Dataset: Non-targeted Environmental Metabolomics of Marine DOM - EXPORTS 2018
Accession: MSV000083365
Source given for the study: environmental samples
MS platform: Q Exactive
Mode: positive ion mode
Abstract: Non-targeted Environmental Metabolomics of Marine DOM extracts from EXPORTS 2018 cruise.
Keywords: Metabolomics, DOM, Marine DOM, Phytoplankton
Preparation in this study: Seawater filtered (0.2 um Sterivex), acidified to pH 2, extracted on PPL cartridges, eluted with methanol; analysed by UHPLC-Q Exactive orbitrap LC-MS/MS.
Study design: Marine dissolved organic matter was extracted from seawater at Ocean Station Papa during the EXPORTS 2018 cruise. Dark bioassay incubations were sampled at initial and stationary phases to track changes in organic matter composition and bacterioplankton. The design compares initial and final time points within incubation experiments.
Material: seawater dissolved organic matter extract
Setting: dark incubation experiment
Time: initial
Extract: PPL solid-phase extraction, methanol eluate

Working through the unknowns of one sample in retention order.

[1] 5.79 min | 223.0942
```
ion at 93.0700, 415 (C7H9+)
ion at 105.0700, 498 (C8H9+)
ion at 107.0856, 1520 (C8H11+)
ion at 111.0442, 3604 (C6H7O2+)
ion at 112.0520, 429
ion at 119.0857, 502 (C9H11+)
ion at 121.1014, 529 (C9H13+)
ion at 131.0857, 478 (C10H11+ (H5NaO4 lost))
ion at 133.1015, 656
ion at 135.0807, 2316 (C9H11O+ (CH5NaO3 lost))
ion at 135.1168, 728
ion at 145.1013, 533
ion at 149.0964, 999 (C10H13O+ (H3NaO3 lost))
ion at 156.0924, 718
ion at 159.0809, 552
ion at 159.1171, 576
ion at 163.0753, 999 (C10H11O2+ (H5NaO2 lost))
ion at 163.0871, 383
ion at 163.1117, 893
ion at 165.0912, 368 (C10H13O2+ (H3NaO2 lost))
ion at 177.0913, 2466
ion at 177.1272, 773
ion at 180.1258, 1035
ion at 187.0755, 410
ion at 191.0822, 989
ion at 205.0860, 895
ion at 205.1224, 1036
ion at 223.0947, 10000 (precursor)
```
Ion C10H16NaO4+, likely [M+Na]+ of C10H16O4; structure open.
Possible structures for C10H16O4 [M+Na]+ (probability): Camphoric acid, CC1(C(=O)O)CCC(C(=O)O)C1(C)C, p=9%; something else, p=91%

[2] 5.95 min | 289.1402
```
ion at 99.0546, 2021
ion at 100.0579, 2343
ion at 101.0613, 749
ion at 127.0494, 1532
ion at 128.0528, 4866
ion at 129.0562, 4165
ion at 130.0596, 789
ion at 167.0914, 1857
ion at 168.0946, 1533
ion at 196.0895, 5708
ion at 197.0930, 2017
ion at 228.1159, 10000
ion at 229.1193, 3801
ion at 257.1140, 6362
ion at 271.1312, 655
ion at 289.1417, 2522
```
Neutral losses: CH4O to 257.1140. Low-mass fragments fit 167.0914 C6H15O5+. Formula: undetermined. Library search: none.

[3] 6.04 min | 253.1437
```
ion at 95.0855, 1549 (C7H11+)
ion at 97.0649, 1986 (C6H9O+)
ion at 105.0699, 1555 (C8H9+)
ion at 107.0855, 4004 (C8H11+)
ion at 109.0649, 1781 (C7H9O+)
ion at 111.0805, 1814 (C7H11O+)
ion at 116.1247, 8213
ion at 117.1280, 5156 (C7H17O+)
ion at 119.0862, 1675 (C9H11+)
ion at 121.1012, 1569 (C9H13+)
ion at 123.0805, 2280 (C8H11O+)
ion at 133.1015, 1965 (C10H13+)
ion at 147.1169, 2360 (C11H15+)
ion at 151.0756, 1892 (C9H11O2+)
ion at 153.0911, 2693 (C9H13O2+)
ion at 161.0961, 1538 (C11H13O+ (C3H8O3 lost))
ion at 173.1455, 1526
ion at 175.0752, 1847 (C11H11O2+ (C3H10O2 lost))
ion at 175.1116, 2450 (C12H15O+ (C2H6O3 lost))
ion at 189.1277, 2498 (C13H17O+ (CH2O2 + H2O lost))
ion at 193.0856, 1976 (C11H13O3+ (C3H8O lost))
ion at 193.1225, 3445 (C12H17O2+ (C2H4O2 lost))
ion at 207.1381, 6890 (C13H19O2+ (CH2O2 lost))
ion at 217.1226, 4033 (C14H17O2+ (2 H2O lost))
ion at 217.1624, 2272
ion at 235.1332, 10000 (C14H19O3+ (H2O lost))
ion at 235.1718, 5723
ion at 253.1428, 8799 (precursor)
```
Ion C14H21O4+, likely [M+H]+ of C14H20O4; structure open.
